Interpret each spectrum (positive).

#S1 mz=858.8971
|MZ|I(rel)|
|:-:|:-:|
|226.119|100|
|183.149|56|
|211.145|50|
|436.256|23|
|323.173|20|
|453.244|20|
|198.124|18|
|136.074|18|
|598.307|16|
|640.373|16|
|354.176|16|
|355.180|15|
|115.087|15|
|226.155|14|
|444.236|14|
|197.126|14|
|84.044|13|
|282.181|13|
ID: By mass alone: 115.087 C5H11N2O+, 84.044 C4H6NO+. Formula: undetermined. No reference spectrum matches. Observed at 305 s.

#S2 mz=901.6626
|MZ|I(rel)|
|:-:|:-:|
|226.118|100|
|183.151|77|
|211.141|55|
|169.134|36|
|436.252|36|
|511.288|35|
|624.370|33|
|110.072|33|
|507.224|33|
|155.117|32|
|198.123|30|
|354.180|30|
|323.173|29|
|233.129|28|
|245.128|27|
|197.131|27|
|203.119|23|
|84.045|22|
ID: By mass alone: 169.134 C9H17N2O+, 84.045 C4H6NO+. Often a marker: 84.045 (glutamate or glutamine fragment); isomers are possible. Formula: undetermined. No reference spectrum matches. Observed at 311 s.

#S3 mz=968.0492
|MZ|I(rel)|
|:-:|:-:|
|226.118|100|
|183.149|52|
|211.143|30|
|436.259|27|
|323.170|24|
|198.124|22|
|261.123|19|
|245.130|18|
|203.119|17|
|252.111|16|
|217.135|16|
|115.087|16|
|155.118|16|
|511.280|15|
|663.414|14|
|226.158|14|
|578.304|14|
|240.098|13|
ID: By mass alone: 155.118 C8H15N2O+, 115.087 C5H11N2O+. Formula: undetermined. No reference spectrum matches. Observed at 313 s.

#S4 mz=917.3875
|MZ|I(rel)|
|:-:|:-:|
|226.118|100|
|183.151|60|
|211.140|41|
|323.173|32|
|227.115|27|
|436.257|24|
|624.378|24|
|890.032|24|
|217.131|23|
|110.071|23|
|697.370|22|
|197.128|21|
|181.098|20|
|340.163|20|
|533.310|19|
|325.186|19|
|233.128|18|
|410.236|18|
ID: By mass alone: 110.071 C5H8N3+. Often a marker: 110.071 (histidine immonium); isomers are possible. Formula: undetermined. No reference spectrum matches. Observed at 316 s.

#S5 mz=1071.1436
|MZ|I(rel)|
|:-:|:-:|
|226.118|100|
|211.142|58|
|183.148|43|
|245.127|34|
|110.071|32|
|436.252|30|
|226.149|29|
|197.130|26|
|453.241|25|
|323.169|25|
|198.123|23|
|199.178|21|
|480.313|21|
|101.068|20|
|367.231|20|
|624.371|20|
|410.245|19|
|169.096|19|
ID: By mass alone: 110.071 C5H8N3+. Often a marker: 110.071 (histidine immonium); isomers are possible. Formula: undetermined. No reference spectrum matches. Observed at 322 s.

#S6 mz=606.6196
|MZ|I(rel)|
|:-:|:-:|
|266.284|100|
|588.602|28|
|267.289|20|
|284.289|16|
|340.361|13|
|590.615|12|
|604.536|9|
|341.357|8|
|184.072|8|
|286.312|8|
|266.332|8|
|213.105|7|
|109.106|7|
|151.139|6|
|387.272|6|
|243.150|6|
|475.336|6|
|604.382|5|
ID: Candidate ion formulas, none certain: C40H80NO2+ (score 0.09, explains 19%). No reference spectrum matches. Observed at 578 s.

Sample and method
Sample origin: Homo sapiens
Instrument: maXis
Sample: extract: methanol-water (4:1); material: breast milk; method: positive ESI, C18 RP-UPLC, maXis Impact, 5 uL injection; clinical group: healthy
